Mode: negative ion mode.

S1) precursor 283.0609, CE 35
strong (>30%): 268.0374 [C15H8O5-•]
medium (5-30%): 237.0661 239.1680 265.0427 269.0704
weak (<5%): 137.0396 255.2422 256.2164
Annotation: Ion C16H11O5-, likely [M-H]- of C16H12O5; structure open. Estimated probability 0.89. Retention time: 5.4 min.
Candidates for C16H12O5 [M-H]-, with the chance of each: Genkwanin, COc1cc(O)c2c(=O)cc(-c3ccc(O)cc3)oc2c1 0.17 | Acacetin, COc1ccc(-c2cc(=O)c3c(O)cc(O)cc3o2)cc1 0.08 | biochanin A, COc1ccc(-c2coc3cc(O)cc(O)c3c2=O)cc1 0.05 | Prunetin, COc1cc(O)c2c(=O)c(-c3ccc(O)cc3)coc2c1 0.05 | other 0.65

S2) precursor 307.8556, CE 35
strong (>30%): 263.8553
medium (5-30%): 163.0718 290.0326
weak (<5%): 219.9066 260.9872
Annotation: Reads as inorganic or metal-containing ion. A better scan would help confirm this. Estimated probability 0.78. Retention time: 6.1 min.

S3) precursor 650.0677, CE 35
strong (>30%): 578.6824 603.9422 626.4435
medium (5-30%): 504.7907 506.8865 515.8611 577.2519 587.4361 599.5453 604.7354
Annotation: Reads as inorganic or metal-containing ion. Estimated probability 0.65. Retention time: 7.3 min.

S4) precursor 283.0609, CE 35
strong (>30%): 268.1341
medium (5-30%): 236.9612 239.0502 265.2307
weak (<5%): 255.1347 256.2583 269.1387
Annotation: Tentative composition C16H11O5-. Much of the strong signal is not assigned to this ion. Retention time: 7.3 min.

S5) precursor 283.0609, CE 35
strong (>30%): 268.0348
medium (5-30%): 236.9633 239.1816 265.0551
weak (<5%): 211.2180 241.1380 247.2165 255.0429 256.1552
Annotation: Ion C16H11O5-, likely [M-H]- of C16H12O5; structure open. Much of the strong signal is not assigned to this ion. Retention time: 8.2 min.

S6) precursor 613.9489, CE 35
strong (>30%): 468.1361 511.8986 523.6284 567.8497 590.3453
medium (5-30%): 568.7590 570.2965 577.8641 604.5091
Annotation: Reads as inorganic or metal-containing ion. Estimated probability 0.65. Retention time: 8.4 min.

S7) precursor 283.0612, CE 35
strong (>30%): 268.0377 [C15H8O5-•]
medium (5-30%): 237.1081 239.0757
weak (<5%): 161.8104 162.9908 265.0594
Annotation: [M-H]- of C16H12O5; a weak lead is Acacetin, COc1ccc(-c2cc(=O)c3c(O)cc(O)cc3o2)cc1 or something close to it. Estimated probability 0.61. Retention time: 9.0 min.
Candidates for C16H12O5 [M-H]-, with the chance of each: Genkwanin, COc1cc(O)c2c(=O)cc(-c3ccc(O)cc3)oc2c1 0.12 | Acacetin, COc1ccc(-c2cc(=O)c3c(O)cc(O)cc3o2)cc1 0.06 | Prunetin, COc1cc(O)c2c(=O)c(-c3ccc(O)cc3)coc2c1 0.04 | biochanin A, COc1ccc(-c2coc3cc(O)cc(O)c3c2=O)cc1 0.04 | other 0.74

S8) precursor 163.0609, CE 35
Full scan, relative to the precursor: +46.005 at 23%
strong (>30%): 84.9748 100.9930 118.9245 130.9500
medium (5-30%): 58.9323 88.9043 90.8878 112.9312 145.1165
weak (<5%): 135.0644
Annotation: Tentative composition C6H11O5-. Much of the strong signal is not assigned to this ion. Retention time: 9.1 min.

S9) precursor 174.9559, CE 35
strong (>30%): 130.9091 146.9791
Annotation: Reads as inorganic or metal-containing ion. A better scan would help confirm this. Estimated probability 0.78. The spectrum may be mixed. Retention time: 9.2 min.

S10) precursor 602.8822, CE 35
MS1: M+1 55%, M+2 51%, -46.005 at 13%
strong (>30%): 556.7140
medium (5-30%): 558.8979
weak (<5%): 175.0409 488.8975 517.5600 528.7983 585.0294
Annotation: Reads as inorganic or metal-containing ion. Estimated probability 0.65. Retention time: 9.7 min.

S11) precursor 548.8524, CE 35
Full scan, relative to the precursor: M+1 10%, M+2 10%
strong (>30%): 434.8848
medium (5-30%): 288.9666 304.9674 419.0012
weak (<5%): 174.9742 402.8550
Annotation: Reads as inorganic or metal-containing ion. Estimated probability 0.65. Retention time: 9.7 min.

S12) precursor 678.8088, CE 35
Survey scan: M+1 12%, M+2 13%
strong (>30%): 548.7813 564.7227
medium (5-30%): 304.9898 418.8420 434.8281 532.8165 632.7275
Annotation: Reads as inorganic or metal-containing ion. Estimated probability 0.65. Retention time: 10.2 min.

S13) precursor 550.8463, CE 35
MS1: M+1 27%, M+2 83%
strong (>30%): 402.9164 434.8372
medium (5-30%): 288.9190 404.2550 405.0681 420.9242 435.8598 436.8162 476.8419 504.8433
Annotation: Reads as inorganic or metal-containing ion. Estimated probability 0.65. Retention time: 10.3 min.

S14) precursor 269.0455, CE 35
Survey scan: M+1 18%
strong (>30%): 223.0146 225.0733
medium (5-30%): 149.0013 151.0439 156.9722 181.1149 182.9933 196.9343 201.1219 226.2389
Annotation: Tentative composition C15H9O5-. A better scan would help confirm this. Much of the strong signal is not assigned to this ion. Retention time: 10.5 min.

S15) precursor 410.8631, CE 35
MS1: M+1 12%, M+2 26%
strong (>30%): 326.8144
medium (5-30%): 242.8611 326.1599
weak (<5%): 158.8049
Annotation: Reads as inorganic or metal-containing ion. Estimated probability 0.65. Retention time: 10.6 min.

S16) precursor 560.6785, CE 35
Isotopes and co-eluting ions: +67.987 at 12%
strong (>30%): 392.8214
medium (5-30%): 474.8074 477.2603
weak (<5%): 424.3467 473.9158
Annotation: Reads as inorganic or metal-containing ion. Estimated probability 0.65. Retention time: 11.1 min.

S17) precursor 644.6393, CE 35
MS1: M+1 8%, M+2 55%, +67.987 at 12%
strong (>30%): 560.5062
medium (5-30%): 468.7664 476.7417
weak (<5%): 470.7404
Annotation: Reads as inorganic or metal-containing ion. Estimated probability 0.65. Retention time: 11.1 min.

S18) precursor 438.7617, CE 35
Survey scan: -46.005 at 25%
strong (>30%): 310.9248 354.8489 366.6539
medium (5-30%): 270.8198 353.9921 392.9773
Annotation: Reads as inorganic or metal-containing ion. Estimated probability 0.65. Retention time: 11.1 min.

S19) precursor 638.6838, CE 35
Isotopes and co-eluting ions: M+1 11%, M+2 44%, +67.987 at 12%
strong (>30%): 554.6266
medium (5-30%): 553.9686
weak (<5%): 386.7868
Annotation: Reads as inorganic or metal-containing ion. Estimated probability 0.65. Retention time: 11.1 min.

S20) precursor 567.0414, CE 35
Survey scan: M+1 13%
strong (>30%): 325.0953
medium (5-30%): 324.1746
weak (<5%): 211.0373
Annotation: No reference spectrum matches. Formula candidates: C18H21N2O15P2- (score 0.16, explains 84%). Retention time: 11.2 min.

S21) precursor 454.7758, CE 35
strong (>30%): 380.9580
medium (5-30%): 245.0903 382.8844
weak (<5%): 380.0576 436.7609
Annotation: Reads as inorganic or metal-containing ion. Estimated probability 0.65. Retention time: 11.6 min.

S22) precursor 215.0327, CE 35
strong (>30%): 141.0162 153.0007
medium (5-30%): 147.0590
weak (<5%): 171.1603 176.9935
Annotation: Tentative composition C5H12O7P-. A better scan would help confirm this. Much of the strong signal is not assigned to this ion. Retention time: 11.7 min.

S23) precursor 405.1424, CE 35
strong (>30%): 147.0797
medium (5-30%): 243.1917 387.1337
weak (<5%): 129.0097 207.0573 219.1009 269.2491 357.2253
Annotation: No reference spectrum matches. No formula scored well. Retention time: 12.2 min.

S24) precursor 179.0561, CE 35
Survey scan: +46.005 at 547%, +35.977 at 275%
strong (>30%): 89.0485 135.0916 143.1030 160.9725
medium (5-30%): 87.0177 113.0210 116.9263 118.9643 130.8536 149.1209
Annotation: Tentative composition C6H11O6-. Much of the strong signal is not assigned to this ion. Retention time: 12.2 min.

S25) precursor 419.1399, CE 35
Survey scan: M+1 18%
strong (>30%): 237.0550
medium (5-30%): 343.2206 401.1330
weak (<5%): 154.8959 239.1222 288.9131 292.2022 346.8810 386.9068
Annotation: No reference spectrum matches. Formula candidates: C15H23N4O10- (score 0.10, explains 44%). Retention time: 12.3 min.

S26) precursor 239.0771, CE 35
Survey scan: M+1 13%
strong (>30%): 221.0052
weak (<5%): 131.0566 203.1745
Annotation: The ion is C8H15O8-. A better scan would help confirm this. Much of the strong signal is not assigned to this ion. Retention time: 12.4 min.

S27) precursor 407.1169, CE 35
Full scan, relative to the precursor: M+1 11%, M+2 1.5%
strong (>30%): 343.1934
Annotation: Tentative composition C20H23O7S-. A better scan would help confirm this. Much of the strong signal is not assigned to this ion. Retention time: 12.5 min.

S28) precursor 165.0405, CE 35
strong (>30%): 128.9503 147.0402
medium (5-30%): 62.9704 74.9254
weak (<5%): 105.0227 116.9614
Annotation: Tentative composition C5H9O6-. Much of the strong signal is not assigned to this ion. The spectrum may be mixed. Retention time: 12.8 min.

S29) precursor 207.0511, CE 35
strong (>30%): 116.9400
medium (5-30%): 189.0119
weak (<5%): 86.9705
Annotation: Tentative composition C7H11O7-. A better scan would help confirm this. Much of the strong signal is not assigned to this ion. Retention time: 12.9 min.

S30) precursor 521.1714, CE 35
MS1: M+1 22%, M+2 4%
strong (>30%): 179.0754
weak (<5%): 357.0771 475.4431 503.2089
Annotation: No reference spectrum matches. Formula candidates: C23H29N4O8S- (score 0.20, explains 68%). Retention time: 13.7 min.

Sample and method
Listed for the study as a whole: Petroselinum crispum, blank sample
Acquired on: LTQ-FT (Thermo Fisher Scientific)
Run details: treatment: greenhouse grown, 15N labeled; cultivar: Paramount; tissue: shoot
Data set: LC-MS analysis of parsley
